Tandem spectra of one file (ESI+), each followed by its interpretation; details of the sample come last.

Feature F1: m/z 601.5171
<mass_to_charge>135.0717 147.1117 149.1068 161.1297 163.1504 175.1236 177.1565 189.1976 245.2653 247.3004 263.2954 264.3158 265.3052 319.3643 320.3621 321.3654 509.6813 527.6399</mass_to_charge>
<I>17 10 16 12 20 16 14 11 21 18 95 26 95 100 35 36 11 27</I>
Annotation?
Tentative composition C39H69O4+. This scan alone may not settle the call. Some main peaks are unassigned, so the spectrum may be mixed. It comes off at 3898 s.

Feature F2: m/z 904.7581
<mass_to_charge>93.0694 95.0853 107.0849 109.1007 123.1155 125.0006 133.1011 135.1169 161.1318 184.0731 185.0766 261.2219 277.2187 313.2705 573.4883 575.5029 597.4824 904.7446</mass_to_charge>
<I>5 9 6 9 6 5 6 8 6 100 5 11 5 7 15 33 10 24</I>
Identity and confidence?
Fragments with one fitting formula: 161.1318 C12H17+, 135.1169 C10H15+, 133.1011 C10H13+, 109.1007 C8H13+, 107.0849 C8H11+, 95.0853 C7H11+, 93.0694 C7H9+. No formula scored well. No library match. It comes off at 3895 s.

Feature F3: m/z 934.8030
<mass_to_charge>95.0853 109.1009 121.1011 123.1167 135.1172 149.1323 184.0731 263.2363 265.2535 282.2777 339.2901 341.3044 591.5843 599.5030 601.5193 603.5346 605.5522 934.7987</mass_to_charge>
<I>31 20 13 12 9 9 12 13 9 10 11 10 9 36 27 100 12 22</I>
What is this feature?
Tentative composition C57H108NO8+. It comes off at 4015 s.
Peaks:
m/z 934.7987 C57H108NO8+ (precursor)
m/z 605.5522 C39H73O4+
m/z 603.5346 C39H71O4+
m/z 601.5193 C39H69O4+
m/z 341.3044 C21H41O3+
m/z 339.2901 C21H39O3+
m/z 282.2777 C18H36NO+
m/z 265.2535 C18H33O+
m/z 263.2363 C18H31O+
m/z 184.0731 C9H12O4+•
m/z 149.1323 C11H17+
m/z 135.1172 C10H15+
m/z 123.1167 C9H15+
m/z 121.1011 C9H13+
m/z 109.1009 C8H13+
m/z 95.0853 C7H11+

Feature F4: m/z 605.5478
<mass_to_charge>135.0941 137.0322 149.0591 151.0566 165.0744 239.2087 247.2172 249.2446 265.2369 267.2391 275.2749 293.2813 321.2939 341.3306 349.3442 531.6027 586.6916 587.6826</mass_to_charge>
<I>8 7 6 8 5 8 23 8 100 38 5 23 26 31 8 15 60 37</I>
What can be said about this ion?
Ion formula C39H73O4+; adduct and structure open. This scan alone may not settle the call. Some main peaks are unassigned, so the spectrum may be mixed. It comes off at 3801 s.

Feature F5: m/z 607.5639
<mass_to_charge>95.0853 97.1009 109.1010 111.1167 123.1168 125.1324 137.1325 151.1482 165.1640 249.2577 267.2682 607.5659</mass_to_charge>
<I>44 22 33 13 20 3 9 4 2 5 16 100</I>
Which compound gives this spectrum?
Ion formula C39H75O4+; adduct and structure open. Class: Glycerolipids. It comes off at 3909 s.
Peaks:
m/z 607.5659 C39H75O4+ (precursor)
m/z 267.2682 C18H35O+
m/z 249.2577 C18H33+
m/z 165.1640 C12H21+
m/z 151.1482 C11H19+
m/z 137.1325 C10H17+
m/z 125.1324 C9H17+
m/z 123.1168 C9H15+
m/z 111.1167 C8H15+
m/z 109.1010 C8H13+
m/z 97.1009 C7H13+
m/z 95.0853 C7H11+

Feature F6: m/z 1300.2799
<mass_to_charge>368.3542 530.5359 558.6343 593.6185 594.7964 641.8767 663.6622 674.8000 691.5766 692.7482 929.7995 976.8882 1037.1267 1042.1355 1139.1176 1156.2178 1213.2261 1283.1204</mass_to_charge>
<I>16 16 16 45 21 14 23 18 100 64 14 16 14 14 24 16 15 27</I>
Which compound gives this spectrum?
Tentative composition C84H167N2O6+. This ion alone may not settle the call. Some main peaks are unassigned, so the spectrum may be mixed. It comes off at 3935 s.

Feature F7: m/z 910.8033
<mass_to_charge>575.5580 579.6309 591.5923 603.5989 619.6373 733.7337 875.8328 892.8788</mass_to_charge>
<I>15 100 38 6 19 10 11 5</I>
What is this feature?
Tentative composition C55H108NO8+. Class: Glycerolipids. This scan alone may not settle the call. It comes off at 4064 s.
Peaks:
m/z 619.6373 C42H83O2+

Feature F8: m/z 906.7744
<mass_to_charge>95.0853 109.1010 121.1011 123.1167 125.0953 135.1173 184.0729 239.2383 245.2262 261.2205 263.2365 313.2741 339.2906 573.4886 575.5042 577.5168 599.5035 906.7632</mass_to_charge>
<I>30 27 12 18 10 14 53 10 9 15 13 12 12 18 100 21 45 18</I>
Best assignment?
Fragments with one fitting formula: 135.1173 C10H15+, 123.1167 C9H15+, 121.1011 C9H13+, 109.1010 C8H13+, 95.0853 C7H11+. No formula scored well. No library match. It comes off at 3950 s.

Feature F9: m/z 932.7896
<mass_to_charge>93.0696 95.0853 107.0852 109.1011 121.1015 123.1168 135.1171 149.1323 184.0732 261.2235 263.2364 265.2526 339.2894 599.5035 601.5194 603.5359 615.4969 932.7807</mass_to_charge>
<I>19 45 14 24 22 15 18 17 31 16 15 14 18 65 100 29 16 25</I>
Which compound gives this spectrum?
Fragments with one fitting formula: 149.1323 C11H17+, 135.1171 C10H15+, 123.1168 C9H15+, 121.1015 C9H13+, 109.1011 C8H13+, 107.0852 C8H11+, 95.0853 C7H11+, 93.0696 C7H9+. No formula scored well. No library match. It comes off at 3960 s.

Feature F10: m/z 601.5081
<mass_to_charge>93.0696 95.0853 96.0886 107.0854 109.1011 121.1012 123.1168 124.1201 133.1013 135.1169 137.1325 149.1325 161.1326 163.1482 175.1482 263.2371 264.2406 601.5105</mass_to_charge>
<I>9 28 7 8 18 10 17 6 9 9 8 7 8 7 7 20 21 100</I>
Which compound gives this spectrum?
Fragments with one fitting formula: 163.1482 C12H19+, 161.1326 C12H17+, 149.1325 C11H17+, 137.1325 C10H17+, 135.1169 C10H15+, 133.1013 C10H13+, 123.1168 C9H15+, 121.1012 C9H13+, 109.1011 C8H13+, 107.0854 C8H11+, 95.0853 C7H11+, 93.0696 C7H9+. No formula scored well. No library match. It comes off at 3837 s.

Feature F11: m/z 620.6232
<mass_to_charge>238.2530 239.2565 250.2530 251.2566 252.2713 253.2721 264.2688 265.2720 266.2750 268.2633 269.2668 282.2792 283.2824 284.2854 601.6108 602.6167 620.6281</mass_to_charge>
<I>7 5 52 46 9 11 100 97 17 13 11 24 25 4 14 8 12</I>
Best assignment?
Tentative composition C41H80NO2+. The selected precursor is its M+2 isotope peak. It comes off at 3887 s.

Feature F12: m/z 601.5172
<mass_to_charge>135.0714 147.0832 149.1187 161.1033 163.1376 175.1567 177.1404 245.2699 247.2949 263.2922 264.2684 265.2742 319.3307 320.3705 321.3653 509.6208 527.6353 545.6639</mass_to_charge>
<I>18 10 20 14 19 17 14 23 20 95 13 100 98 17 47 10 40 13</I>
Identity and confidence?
Tentative composition C39H69O4+. This scan alone may not settle the call. Some main peaks are unassigned, so the spectrum may be mixed. It comes off at 3963 s.

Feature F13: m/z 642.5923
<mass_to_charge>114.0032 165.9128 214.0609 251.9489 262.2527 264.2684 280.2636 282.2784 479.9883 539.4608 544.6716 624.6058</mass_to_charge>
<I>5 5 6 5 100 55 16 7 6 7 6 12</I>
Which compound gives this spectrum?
Ranked ion formulas (unconfirmed): C41H76N3O2+, score 0.43. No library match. It comes off at 3806 s.

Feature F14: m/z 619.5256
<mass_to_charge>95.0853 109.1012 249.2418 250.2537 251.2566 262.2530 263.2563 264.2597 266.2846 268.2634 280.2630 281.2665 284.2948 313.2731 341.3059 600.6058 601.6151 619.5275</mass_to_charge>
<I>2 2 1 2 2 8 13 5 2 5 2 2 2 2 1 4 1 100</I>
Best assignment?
Tentative composition C37H72NaO5+. This scan alone may not settle the call. It comes off at 3804 s.

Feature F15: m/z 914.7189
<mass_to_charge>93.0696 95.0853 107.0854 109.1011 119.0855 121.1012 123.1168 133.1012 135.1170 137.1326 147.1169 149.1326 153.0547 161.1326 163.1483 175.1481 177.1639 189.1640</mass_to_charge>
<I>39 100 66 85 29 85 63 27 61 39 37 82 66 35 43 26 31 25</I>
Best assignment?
Tentative composition C59H96NO6+. It comes off at 3996 s.
Peaks:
m/z 189.1640 C14H21+
m/z 177.1639 C13H21+
m/z 175.1481 C13H19+
m/z 163.1483 C12H19+
m/z 161.1326 C12H17+
m/z 153.0547 C8H9O3+
m/z 149.1326 C11H17+
m/z 147.1169 C11H15+
m/z 137.1326 C10H17+
m/z 135.1170 C10H15+
m/z 133.1012 C10H13+
m/z 123.1168 C9H15+
m/z 121.1012 C9H13+
m/z 119.0855 C9H11+
m/z 109.1011 C8H13+
m/z 107.0854 C8H11+
m/z 95.0853 C7H11+
m/z 93.0696 C7H9+

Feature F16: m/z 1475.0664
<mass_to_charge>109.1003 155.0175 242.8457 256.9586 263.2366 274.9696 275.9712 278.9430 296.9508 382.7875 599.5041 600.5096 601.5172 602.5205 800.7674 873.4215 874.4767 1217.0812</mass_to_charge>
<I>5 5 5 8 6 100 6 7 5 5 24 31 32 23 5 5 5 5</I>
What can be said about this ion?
Tentative composition C81H154NO17P2+. Some main peaks are unassigned, so the spectrum may be mixed. It comes off at 4000 s.

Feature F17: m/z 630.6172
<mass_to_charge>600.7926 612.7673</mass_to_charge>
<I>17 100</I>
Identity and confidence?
Ion formula C42H80NO2+; adduct and structure open. This scan alone may not settle the call. Some main peaks are unassigned, so the spectrum may be mixed. It comes off at 3815 s.

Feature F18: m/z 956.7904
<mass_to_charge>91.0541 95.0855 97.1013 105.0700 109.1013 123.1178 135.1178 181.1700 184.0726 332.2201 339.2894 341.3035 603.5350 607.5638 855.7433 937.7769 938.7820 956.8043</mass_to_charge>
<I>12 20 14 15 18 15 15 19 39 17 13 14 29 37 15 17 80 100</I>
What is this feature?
Precursor loses H2O to 938.7820. Fragments with one fitting formula: 135.1178 C10H15+, 109.1013 C8H13+, 105.0700 C8H9+, 97.1013 C7H13+, 95.0855 C7H11+, 91.0541 C7H7+. Commonly read as 91.0541 (benzyl or tropylium), though other structures fit. No formula scored well. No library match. It comes off at 3968 s.

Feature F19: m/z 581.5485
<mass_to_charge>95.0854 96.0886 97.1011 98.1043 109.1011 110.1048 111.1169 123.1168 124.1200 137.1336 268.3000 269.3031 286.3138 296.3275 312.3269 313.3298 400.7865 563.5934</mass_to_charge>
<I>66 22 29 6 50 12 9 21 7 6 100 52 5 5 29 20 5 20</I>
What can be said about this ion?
Tentative composition C37H73O4+. Some main peaks are unassigned, so the spectrum may be mixed. It comes off at 3811 s.

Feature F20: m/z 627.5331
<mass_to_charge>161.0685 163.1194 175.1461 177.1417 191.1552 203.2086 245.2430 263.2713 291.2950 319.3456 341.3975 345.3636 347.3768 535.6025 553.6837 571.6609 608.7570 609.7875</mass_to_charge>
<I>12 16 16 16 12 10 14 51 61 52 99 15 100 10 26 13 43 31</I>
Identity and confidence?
Ion formula C41H71O4+; adduct and structure open. This scan alone may not settle the call. Some main peaks are unassigned, so the spectrum may be mixed. It comes off at 3921 s.

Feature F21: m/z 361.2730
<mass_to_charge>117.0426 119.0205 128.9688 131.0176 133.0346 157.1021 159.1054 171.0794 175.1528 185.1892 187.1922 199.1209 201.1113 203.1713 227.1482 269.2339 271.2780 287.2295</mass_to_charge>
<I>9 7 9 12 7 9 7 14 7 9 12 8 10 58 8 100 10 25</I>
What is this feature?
Tentative composition C23H37O3+. Some main peaks are unassigned, so the spectrum may be mixed. It comes off at 3817 s.

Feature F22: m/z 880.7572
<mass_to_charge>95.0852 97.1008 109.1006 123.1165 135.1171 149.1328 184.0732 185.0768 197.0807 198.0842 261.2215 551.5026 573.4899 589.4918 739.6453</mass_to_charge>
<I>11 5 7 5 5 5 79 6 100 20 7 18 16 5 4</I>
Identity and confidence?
Fragments with one fitting formula: 149.1328 C11H17+, 109.1006 C8H13+, 95.0852 C7H11+. No formula scored well. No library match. It comes off at 3951 s.

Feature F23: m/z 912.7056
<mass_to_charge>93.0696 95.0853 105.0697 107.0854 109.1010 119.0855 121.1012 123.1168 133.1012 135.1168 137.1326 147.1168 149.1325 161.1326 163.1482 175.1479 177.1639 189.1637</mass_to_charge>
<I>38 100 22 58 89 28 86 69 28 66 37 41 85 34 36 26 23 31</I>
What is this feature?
Tentative composition C59H94NO6+. It comes off at 4035 s.
Peaks:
m/z 189.1637 C14H21+
m/z 177.1639 C13H21+
m/z 175.1479 C13H19+
m/z 163.1482 C12H19+
m/z 161.1326 C12H17+
m/z 149.1325 C11H17+
m/z 147.1168 C11H15+
m/z 137.1326 C10H17+
m/z 135.1168 C10H15+
m/z 133.1012 C10H13+
m/z 123.1168 C9H15+
m/z 121.1012 C9H13+
m/z 119.0855 C9H11+
m/z 109.1010 C8H13+
m/z 107.0854 C8H11+
m/z 105.0697 C8H9+
m/z 95.0853 C7H11+
m/z 93.0696 C7H9+

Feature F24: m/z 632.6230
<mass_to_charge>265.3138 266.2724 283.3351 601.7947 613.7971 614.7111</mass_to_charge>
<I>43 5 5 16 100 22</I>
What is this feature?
Tentative composition C42H80NO2+. The selected precursor is its M+2 isotope peak. It comes off at 3820 s.

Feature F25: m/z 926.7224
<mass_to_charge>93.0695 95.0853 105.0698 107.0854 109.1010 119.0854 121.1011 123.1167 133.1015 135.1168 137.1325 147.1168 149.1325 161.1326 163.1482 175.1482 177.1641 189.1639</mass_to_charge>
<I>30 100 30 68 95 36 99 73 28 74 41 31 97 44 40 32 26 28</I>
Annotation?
Tentative composition C60H96NO6+. It comes off at 4005 s.
Peaks:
m/z 189.1639 C14H21+
m/z 177.1641 C13H21+
m/z 175.1482 C13H19+
m/z 163.1482 C12H19+
m/z 161.1326 C12H17+
m/z 149.1325 C11H17+
m/z 147.1168 C11H15+
m/z 137.1325 C10H17+
m/z 135.1168 C10H15+
m/z 133.1015 C10H13+
m/z 123.1167 C9H15+
m/z 121.1011 C9H13+
m/z 119.0854 C9H11+
m/z 109.1010 C8H13+
m/z 107.0854 C8H11+
m/z 105.0698 C8H9+
m/z 95.0853 C7H11+
m/z 93.0695 C7H9+

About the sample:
Source: Papio anubis
Mass spectrometer: LTQ Orbitrap Velos (Thermo Scientific)
Material: fetal cardiac tissue
Project: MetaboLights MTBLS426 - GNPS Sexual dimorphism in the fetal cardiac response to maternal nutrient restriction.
